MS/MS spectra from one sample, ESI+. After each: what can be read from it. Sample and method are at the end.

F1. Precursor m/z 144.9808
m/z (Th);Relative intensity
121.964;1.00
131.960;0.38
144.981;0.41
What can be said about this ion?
Reads as inorganic or metal-containing ion. (p = 0.80). It comes off at 542 s.

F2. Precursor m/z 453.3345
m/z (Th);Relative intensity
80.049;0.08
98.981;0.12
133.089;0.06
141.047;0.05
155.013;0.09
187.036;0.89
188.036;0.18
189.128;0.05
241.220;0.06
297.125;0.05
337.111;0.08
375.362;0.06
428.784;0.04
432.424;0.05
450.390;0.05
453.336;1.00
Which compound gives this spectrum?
Ion formula C30H45O3+; adduct and structure open. A better scan would help confirm this. (p = 0.91). It comes off at 546 s.
Fragment ions: m/z 187.036 C11H7O3+; m/z 189.128 C13H17O+; m/z 453.336 C30H45O3+ precursor

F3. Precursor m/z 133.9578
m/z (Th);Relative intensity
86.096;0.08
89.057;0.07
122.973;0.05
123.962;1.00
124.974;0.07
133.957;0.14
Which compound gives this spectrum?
Reads as inorganic or metal-containing ion. A better scan would help confirm this. (p = 0.78). It comes off at 558 s.

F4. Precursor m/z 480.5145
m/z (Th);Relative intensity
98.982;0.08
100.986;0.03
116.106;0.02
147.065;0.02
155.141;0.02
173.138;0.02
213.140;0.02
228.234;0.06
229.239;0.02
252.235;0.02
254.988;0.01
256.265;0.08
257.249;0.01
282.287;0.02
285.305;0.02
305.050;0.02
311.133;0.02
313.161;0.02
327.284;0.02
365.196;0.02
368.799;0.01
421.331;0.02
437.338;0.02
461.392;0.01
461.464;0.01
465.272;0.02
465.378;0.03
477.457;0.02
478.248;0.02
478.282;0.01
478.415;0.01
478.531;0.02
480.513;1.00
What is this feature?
Tentative composition C32H66NO+. A better scan would help confirm this. It comes off at 567 s.

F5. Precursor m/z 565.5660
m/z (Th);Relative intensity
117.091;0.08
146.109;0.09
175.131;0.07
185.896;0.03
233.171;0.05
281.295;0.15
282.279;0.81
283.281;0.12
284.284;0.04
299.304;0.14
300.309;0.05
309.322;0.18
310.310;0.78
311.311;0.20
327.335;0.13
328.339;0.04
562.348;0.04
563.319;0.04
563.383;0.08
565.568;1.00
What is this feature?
Likely N-[2-(hexadecanoylamino)ethyl]octadecanamide, CCCCCCCCCCCCCCCCCC(=O)NCCNC(=O)CCCCCCCCCCCCCCC or a close isomer (C36H72N2O2, [M+H]+). (p = 0.71). It comes off at 541 s.
Fragment ions: m/z 117.091 C6H13O2+; m/z 281.295 C18H37N2+; m/z 282.279 C18H36NO+; m/z 299.304 C18H39N2O+; m/z 309.322 C20H41N2+; m/z 310.310 C20H40NO+; m/z 327.335 C20H43N2O+; m/z 565.568 C36H73N2O2+ precursor
Possible structures for C36H72N2O2 [M+H]+ (probability): N-[2-(hexadecanoylamino)ethyl]octadecanamide, CCCCCCCCCCCCCCCCCC(=O)NCCNC(=O)CCCCCCCCCCCCCCC: 0.71; other: 0.29

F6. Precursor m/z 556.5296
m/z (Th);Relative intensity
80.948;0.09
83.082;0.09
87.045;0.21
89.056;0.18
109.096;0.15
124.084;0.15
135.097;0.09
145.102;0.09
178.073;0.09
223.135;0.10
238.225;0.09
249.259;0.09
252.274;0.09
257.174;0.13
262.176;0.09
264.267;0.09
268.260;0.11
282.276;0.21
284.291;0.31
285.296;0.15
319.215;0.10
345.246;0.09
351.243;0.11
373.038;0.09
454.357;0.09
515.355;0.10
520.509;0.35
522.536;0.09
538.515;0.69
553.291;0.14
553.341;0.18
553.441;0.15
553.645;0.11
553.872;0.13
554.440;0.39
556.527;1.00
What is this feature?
Tentative composition C34H70NO4+. It comes off at 567 s.

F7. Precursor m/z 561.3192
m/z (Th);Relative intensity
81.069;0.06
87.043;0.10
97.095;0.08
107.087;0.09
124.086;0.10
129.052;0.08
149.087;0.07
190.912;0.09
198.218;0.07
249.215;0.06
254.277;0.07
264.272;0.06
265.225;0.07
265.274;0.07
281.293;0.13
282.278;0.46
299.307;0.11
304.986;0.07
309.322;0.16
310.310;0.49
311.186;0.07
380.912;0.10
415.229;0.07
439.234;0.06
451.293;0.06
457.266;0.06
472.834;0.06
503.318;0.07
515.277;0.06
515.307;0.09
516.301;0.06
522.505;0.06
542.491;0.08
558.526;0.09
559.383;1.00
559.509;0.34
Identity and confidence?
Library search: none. No formula scored well. Low-mass fragments fit 87.043 C4H7O2+, 81.069 C6H9+. It comes off at 561 s.

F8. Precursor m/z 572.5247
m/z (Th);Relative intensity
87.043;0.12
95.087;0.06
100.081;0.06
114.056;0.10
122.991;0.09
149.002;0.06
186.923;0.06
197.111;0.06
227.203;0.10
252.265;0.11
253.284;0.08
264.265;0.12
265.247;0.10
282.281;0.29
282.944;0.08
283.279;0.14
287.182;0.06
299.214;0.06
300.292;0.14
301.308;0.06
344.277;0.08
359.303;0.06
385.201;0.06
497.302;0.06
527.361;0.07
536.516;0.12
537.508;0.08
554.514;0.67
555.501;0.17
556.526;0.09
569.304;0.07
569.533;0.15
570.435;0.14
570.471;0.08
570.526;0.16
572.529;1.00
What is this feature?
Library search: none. No formula scored well. Mass differences fit H2O to 554.514. Low-mass fragments fit 87.043 C4H7O2+. It comes off at 550 s.

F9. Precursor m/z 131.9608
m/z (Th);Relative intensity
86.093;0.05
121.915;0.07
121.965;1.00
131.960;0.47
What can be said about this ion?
Reads as inorganic or metal-containing ion. A better scan would help confirm this. (p = 0.77). It comes off at 541 s.

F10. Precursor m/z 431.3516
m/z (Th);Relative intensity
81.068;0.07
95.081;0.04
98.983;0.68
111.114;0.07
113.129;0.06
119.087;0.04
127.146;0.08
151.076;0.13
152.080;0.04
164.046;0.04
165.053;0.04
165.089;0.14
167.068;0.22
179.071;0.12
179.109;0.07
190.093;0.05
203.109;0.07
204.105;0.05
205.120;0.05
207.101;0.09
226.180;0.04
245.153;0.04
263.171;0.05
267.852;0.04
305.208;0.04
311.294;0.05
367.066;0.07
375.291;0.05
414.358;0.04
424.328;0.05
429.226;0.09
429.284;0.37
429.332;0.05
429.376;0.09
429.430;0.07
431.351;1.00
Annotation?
Tentative composition C28H47O3+. It comes off at 545 s.

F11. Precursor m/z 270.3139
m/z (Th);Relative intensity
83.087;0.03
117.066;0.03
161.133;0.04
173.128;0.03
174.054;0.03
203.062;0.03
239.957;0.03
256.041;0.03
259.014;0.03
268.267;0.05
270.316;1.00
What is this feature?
Tentative composition C18H40N+. A better scan would help confirm this. It comes off at 568 s.

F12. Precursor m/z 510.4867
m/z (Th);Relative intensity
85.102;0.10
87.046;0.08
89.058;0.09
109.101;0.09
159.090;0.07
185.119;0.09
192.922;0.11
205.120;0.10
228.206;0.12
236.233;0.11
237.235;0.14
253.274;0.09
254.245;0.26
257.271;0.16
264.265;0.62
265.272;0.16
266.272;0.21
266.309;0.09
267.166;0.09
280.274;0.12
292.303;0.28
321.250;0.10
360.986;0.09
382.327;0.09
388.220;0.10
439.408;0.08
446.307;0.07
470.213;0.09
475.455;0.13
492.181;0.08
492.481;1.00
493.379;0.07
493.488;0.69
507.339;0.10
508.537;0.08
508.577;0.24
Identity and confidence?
Ion formula C32H64NO3+; adduct and structure open. It comes off at 559 s.

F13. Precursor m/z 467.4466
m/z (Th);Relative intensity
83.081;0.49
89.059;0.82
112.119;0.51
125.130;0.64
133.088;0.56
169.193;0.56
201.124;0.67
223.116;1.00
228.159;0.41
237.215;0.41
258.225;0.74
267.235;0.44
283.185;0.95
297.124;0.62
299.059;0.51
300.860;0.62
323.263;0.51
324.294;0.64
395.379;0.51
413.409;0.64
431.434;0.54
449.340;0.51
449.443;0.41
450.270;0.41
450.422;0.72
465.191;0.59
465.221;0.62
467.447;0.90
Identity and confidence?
Ion formula C30H59O3+; adduct and structure open. A better scan would help confirm this. It comes off at 554 s.

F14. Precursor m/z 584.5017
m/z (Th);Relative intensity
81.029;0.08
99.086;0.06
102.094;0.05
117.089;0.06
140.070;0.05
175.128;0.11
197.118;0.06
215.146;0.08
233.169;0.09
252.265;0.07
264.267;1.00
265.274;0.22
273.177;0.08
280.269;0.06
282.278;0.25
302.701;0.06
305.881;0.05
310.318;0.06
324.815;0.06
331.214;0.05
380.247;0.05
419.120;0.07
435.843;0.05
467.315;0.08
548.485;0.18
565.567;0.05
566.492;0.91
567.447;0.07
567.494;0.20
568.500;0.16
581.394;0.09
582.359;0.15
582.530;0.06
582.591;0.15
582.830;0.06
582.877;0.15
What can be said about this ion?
Ion C38H66NO3+, likely [M+H]+ of C38H65NO3; structure open. (p = 0.74). It comes off at 543 s.
Fragment ions: m/z 117.089 C6H13O2+; m/z 140.070 C7H10NO2+; m/z 252.265 C17H34N+; m/z 264.267 C18H34N+; m/z 282.278 C18H36NO+; m/z 566.492 C38H64NO2+ (H2O lost)

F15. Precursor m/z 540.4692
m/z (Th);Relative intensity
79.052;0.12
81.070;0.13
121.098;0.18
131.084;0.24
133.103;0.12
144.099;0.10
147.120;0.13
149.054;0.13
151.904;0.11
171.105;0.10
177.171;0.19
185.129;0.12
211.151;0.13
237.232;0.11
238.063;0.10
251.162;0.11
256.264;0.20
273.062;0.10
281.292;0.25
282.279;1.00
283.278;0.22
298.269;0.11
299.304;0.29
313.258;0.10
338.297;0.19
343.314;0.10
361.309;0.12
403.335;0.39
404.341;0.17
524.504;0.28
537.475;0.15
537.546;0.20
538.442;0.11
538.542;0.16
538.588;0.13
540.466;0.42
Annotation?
Tentative composition C34H63NNaO2+. Another ion of the same compound would help confirm this. It comes off at 565 s.

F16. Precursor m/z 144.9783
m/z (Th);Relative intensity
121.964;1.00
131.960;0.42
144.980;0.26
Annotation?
Reads as inorganic or metal-containing ion. (p = 0.80). It comes off at 541 s.

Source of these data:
Sample origin: Homo sapiens
Mass spectrometer: maXis
Study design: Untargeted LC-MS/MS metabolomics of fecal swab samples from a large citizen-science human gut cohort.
Material: feces
Clinical group: unhealthy (not otherwise specified)
Extract: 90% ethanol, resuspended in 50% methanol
Dataset: AmericanGut3K dataset
Repository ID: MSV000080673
